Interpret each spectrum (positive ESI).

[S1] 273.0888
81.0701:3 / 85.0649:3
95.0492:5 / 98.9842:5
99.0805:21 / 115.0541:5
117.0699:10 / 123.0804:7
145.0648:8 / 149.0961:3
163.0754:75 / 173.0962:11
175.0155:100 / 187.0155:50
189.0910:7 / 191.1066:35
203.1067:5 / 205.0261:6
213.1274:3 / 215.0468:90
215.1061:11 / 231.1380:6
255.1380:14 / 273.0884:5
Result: Best ion formula, uncertain: C12H18O5P+. A better scan would help confirm this. RT = 461 s.
Assigned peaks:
95.0492 C6H7O+ (loss of C6H11O4P)
98.9842 H4O4P+ (loss of C12H14O)
99.0805 C6H11O+ (loss of C6H7O4P)
115.0541 C9H7+ (loss of C3H11O5P)
117.0699 C9H9+ (loss of C3H9O5P)
145.0648 C10H9O+ (loss of C2H9O4P)
163.0754 C10H11O2+ (loss of C2H7O3P)
173.0962 C12H13O+ (loss of H5O4P)
175.0155 C6H8O4P+ (loss of C6H10O)
187.0155 C7H8O4P+ (loss of C5H10O)
189.0910 C12H13O2+ (loss of H5O3P)
191.1066 C12H15O2+ (loss of H3O3P)
205.0261 C7H10O5P+ (loss of C5H8)
215.0468 C9H12O4P+ (loss of C3H6O)
273.0884 C12H18O5P+ (precursor)

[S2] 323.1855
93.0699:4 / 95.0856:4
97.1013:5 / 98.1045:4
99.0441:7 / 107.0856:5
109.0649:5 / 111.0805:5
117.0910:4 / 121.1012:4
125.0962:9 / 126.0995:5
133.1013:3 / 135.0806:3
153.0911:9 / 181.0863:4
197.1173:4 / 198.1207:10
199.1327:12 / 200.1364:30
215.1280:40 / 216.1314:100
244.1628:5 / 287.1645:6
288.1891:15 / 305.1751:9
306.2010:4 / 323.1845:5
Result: Best ion formula, uncertain: C18H27O5+. Some main peaks are unassigned, so the spectrum may be mixed. RT = 468 s

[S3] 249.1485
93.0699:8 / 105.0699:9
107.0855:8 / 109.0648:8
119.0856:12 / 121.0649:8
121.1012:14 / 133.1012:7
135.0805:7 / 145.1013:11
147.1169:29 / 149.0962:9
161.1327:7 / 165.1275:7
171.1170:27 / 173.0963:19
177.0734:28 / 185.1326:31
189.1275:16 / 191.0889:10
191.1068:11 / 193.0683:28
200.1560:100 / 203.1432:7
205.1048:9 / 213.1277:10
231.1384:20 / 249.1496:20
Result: Ion formula C15H21O3+; adduct and structure open. RT = 477 s.
Assigned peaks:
93.0699 C7H9+ (loss of C8H12O3)
105.0699 C8H9+ (loss of C7H12O3)
107.0855 C8H11+ (loss of C7H10O3)
109.0648 C7H9O+ (loss of C8H12O2)
119.0856 C9H11+ (loss of C6H10O3)
121.0649 C8H9O+ (loss of C7H12O2)
145.1013 C11H13+ (loss of C4H8O3)
147.1169 C11H15+ (loss of C4H6O3)
161.1327 C12H17+ (loss of C3H4O3)
165.1275 C11H17O+ (loss of C4H4O2)
171.1170 C13H15+ (loss of C2H6O3)
173.0963 C12H13O+ (loss of C3H8O2)
185.1326 C14H17+ (loss of CH2O2 + H2O)
189.1275 C13H17O+ (loss of C2H4O2)
191.1068 C12H15O2+ (loss of C3H6O)
203.1432 C14H19O+ (loss of CH2O2)
213.1277 C15H17O+ (loss of 2 H2O)
231.1384 C15H19O2+ (loss of H2O)
249.1496 C15H21O3+ (precursor)

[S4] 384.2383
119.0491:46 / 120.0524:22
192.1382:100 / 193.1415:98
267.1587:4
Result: Ion formula C20H34NO6+; adduct and structure open. A better scan would help confirm this. RT = 474 s.
Assigned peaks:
119.0491 C8H7O+
192.1382 C12H18NO+ (loss of C8H16O5)

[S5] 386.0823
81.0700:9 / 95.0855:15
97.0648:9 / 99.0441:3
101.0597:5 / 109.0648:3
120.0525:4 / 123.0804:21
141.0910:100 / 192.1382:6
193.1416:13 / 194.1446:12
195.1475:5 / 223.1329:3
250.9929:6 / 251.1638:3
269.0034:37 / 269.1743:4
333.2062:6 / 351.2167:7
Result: Best ion formula, uncertain: C17H21ClNO5S+. RT = 476 s.
Assigned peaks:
81.0700 C6H9+
95.0855 C7H11+
97.0648 C6H9O+
101.0597 C5H9O2+
141.0910 C8H13O2+
192.1382 C12H18NO+ (loss of C5H3ClO4S)
250.9929 C12H8ClO2S+ (loss of C5H13NO3)
269.0034 C12H10ClO3S+ (loss of C5H11NO2)

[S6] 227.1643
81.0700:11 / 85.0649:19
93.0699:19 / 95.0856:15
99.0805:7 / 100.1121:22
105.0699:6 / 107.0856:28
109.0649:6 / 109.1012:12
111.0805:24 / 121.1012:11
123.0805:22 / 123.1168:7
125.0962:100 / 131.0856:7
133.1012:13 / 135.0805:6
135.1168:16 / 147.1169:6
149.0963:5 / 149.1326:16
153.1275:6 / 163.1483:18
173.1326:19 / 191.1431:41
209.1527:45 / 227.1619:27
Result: Likely formula C13H22O3 ([M+H]+, ion C13H23O3+). RT = 472 s.
Assigned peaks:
81.0700 C6H9+ (loss of C7H14O3)
85.0649 C5H9O+ (loss of C8H14O2)
93.0699 C7H9+ (loss of C6H14O3)
95.0856 C7H11+ (loss of C6H12O3)
99.0805 C6H11O+ (loss of C7H12O2)
105.0699 C8H9+ (loss of C5H14O3)
107.0856 C8H11+ (loss of C5H12O3)
109.0649 C7H9O+ (loss of C6H14O2)
109.1012 C8H13+ (loss of C5H10O3)
111.0805 C7H11O+ (loss of C6H12O2)
123.1168 C9H15+ (loss of C4H8O3)
125.0962 C8H13O+ (loss of C5H10O2)
131.0856 C10H11+ (loss of C3H12O3)
135.1168 C10H15+ (loss of C3H8O3)
147.1169 C11H15+ (loss of C2H8O3)
149.1326 C11H17+ (loss of C2H6O3)
153.1275 C10H17O+ (loss of C3H6O2)
163.1483 C12H19+ (loss of CH2O2 + H2O)
173.1326 C13H17+ (loss of 3 H2O)
191.1431 C13H19O+ (loss of 2 H2O)
227.1619 C13H23O3+ (precursor)

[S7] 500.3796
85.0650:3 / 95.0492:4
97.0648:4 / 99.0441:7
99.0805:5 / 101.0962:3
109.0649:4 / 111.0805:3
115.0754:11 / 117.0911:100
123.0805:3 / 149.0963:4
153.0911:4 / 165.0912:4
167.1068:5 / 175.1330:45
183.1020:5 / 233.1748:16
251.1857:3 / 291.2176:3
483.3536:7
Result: Likely PPG (8), CC(O)COC(C)COC(C)COC(C)COC(C)COC(C)COC(C)COC(C)CO (C24H50O9, [M+NH4]+). Likely class: Organooxygen compounds. RT = 469 s.
Ranked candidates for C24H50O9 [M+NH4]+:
PPG (8), CC(O)COC(C)COC(C)COC(C)COC(C)COC(C)COC(C)COC(C)CO 74%
OCCCOCCCOCCCOCCCOCCCOCCCOCCCOCCCO 5%
CC(O)COC(C)COC(C)COC(C)COCC(C)OCC(C)OCC(C)OCC(C)O 4%
other 17%
Assigned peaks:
99.0441 C5H7O2+
99.0805 C6H11O+
109.0649 C7H9O+
115.0754 C6H11O2+
117.0911 C6H13O2+
165.0912 C10H13O2+
167.1068 C10H15O2+
175.1330 C9H19O3+
183.1020 C10H15O3+
233.1748 C12H25O4+
483.3536 C24H51O9+ (loss of NH3)

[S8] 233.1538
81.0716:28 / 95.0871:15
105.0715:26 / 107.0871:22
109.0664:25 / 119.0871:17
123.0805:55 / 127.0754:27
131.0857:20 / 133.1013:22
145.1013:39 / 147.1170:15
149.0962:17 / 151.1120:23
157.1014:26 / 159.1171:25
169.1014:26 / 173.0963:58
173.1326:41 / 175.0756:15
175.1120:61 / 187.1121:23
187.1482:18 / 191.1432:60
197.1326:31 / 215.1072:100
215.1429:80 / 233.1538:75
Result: Ion formula C15H21O2+; adduct and structure open. RT = 471 s.
Assigned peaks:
127.0754 C7H11O2+ (loss of C8H10)
131.0857 C10H11+ (loss of C5H10O2)
145.1013 C11H13+ (loss of C4H8O2)
147.1170 C11H15+ (loss of C4H6O2)
151.1120 C10H15O+ (loss of C5H6O)
157.1014 C12H13+ (loss of C3H8O2)
159.1171 C12H15+ (loss of C3H6O2)
169.1014 C13H13+ (loss of C2H8O2)
173.0963 C12H13O+ (loss of C3H8O)
173.1326 C13H17+ (loss of C2H4O2)
175.0756 C11H11O2+ (loss of C4H10)
175.1120 C12H15O+ (loss of C3H6O)
187.1121 C13H15O+ (loss of C2H6O)
187.1482 C14H19+ (loss of CH2O2)
191.1432 C13H19O+ (loss of C2H2O)
197.1326 C15H17+ (loss of 2 H2O)
215.1429 C15H19O+ (loss of H2O)
233.1538 C15H21O2+ (precursor)

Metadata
Source given for the study: environmental samples
MS platform: Q Exactive
Study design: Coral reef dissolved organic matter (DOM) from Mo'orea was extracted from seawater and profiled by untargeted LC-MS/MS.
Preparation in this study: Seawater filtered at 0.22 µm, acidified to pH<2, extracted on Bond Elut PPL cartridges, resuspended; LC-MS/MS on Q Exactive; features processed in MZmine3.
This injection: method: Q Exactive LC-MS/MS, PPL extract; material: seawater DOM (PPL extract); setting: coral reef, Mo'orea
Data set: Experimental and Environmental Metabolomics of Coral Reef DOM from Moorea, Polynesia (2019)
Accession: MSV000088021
